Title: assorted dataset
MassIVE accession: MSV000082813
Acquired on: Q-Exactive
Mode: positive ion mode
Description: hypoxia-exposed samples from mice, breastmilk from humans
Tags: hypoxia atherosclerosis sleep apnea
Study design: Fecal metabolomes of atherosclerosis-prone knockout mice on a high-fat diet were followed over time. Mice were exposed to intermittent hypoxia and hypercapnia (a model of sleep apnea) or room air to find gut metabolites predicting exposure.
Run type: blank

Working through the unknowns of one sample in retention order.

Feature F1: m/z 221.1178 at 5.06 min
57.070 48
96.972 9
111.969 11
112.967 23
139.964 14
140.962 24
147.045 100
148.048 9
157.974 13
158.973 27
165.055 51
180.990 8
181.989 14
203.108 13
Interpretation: Ion C13H17O3+, likely [M+H]+ of C13H16O3; structure open.
Ranked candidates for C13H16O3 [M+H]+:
- 0.21 3-(4-butoxyphenyl)prop-2-enoic acid, CCCCOc1ccc(C=CC(=O)O)cc1
- 0.08 butyl (E)-3-(4-hydroxyphenyl)prop-2-enoate, CCCCOC(=O)C=Cc1ccc(O)cc1
- 0.71 other
Assigned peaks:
- 57.070 C4H9+
- 147.045 C9H7O2+ (loss of C4H10O)
- 165.055 C9H9O3+ (loss of C4H8)
- 203.108 C13H15O2+ (loss of H2O)

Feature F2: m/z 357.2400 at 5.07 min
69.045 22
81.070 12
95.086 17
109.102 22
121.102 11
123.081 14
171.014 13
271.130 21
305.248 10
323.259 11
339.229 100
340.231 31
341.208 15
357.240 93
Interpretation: Losses from the precursor: H2O to 339.229. Low-mass fragments fit 123.081 C8H11O+, 121.102 C9H13+, 109.102 C8H13+, 95.086 C7H11+, 81.070 C6H9+, 69.045 C3H5N2+. No formula scored well. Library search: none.

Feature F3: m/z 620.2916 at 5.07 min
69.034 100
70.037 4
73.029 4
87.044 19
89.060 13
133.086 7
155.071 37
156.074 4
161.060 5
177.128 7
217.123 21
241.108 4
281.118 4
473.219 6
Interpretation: Tentative formulas, best first: C28H46NO14+ (score 0.58, explains 90%). If right, neutral C28H42O14, [M+NH4]+. If C28H46NO14+: fragment formulas: 473.219 C26H33O8+, 281.118 C18H17O3+, 241.108 C12H17O5+, 217.123 C14H17O2+, 177.128 C12H17O+, 161.060 C10H9O2+, 155.071 C8H11O3+, 133.086 C6H13O3+, 89.060 C4H9O2+, 87.044 C4H7O2+, 69.034 C4H5O+. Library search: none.

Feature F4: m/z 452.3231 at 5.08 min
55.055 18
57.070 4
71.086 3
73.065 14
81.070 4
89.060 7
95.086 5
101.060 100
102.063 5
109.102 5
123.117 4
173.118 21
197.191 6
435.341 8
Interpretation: Ion formula probably C22H46NO8+. This spectrum alone may not be enough to confirm it.
Ranked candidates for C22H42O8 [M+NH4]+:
- 0.34 Bis[2-(2-butoxyethoxy)ethyl] hexandioate, CCCCOCCOCCOC(=O)CCCCC(=O)OCCOCCOCCCC
- 0.03 bis[2-[2-(2-methylpropoxy)ethoxy]ethyl] hexanedioate, CC(C)COCCOCCOC(=O)CCCCC(=O)OCCOCCOCC(C)C
- 0.63 other
Assigned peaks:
- 55.055 C4H7+
- 73.065 C4H9O+
- 89.060 C4H9O2+
- 95.086 C7H11+
- 101.060 C5H9O2+
- 109.102 C8H13+
- 173.118 C9H17O3+
- 197.191 C13H25O+

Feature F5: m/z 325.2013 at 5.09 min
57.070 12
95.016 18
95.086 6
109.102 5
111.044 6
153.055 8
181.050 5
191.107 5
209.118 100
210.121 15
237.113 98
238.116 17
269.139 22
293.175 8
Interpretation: Ion C18H29O5+, likely [M+H]+ of C18H28O5; structure open.
Assigned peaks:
- 57.070 C4H9+
- 95.086 C7H11+
- 109.102 C8H13+
- 111.044 C6H7O2+
- 153.055 C8H9O3+
- 181.050 C9H9O4+
- 191.107 C12H15O2+
- 209.118 C12H17O3+
- 237.113 C13H17O4+ (loss of C5H12O)
- 269.139 C14H21O5+ (loss of C4H8)
- 293.175 C17H25O4+ (loss of CH4O)

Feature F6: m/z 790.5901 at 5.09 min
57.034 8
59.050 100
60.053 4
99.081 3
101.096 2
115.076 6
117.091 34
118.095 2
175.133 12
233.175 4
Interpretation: Likely CC(O)COC(C)COC(C)COC(C)COC(C)COC(C)COC(C)COC(C)COC(C)COC(C)COC(C)COC(C)COC(C)CO (C39H80O14, [M+NH4]+).
Ranked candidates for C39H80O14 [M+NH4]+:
- 0.77 CC(O)COC(C)COC(C)COC(C)COC(C)COC(C)COC(C)COC(C)COC(C)COC(C)COC(C)COC(C)COC(C)CO
- 0.23 other
Assigned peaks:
- 57.034 C3H5O+
- 59.050 C3H7O+
- 115.076 C6H11O2+
- 117.091 C6H13O2+
- 175.133 C9H19O3+

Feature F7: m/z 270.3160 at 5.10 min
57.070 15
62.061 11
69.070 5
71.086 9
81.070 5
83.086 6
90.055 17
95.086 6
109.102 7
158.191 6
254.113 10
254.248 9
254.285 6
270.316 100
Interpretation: Ion formula probably C18H40N+.

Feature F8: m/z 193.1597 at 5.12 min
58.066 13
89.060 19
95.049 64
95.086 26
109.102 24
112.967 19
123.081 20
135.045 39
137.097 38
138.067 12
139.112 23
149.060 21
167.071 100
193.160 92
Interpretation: Ion formula probably C13H21O+.
Ranked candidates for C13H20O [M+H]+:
- 0.25 pseudoionone, CC(=O)C=CC=C(C)CCC=C(C)C
- 0.12 1-(2,6,6-trimethylcyclohex-3-en-1-yl)but-2-en-1-one, CC=CC(=O)C1C(C)C=CCC1(C)C
- 0.08 5,8-Megastigmadien-4-one, CC=CCC1=C(C)C(=O)CCC1(C)C
- 0.55 other
Assigned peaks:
- 95.049 C6H7O+ (loss of C7H14)
- 95.086 C7H11+ (loss of C6H10O)
- 109.102 C8H13+ (loss of C5H8O)
- 123.081 C8H11O+ (loss of C5H10)
- 137.097 C9H13O+ (loss of C4H8)
- 139.112 C9H15O+ (loss of C4H6)
- 193.160 C13H21O+ precursor
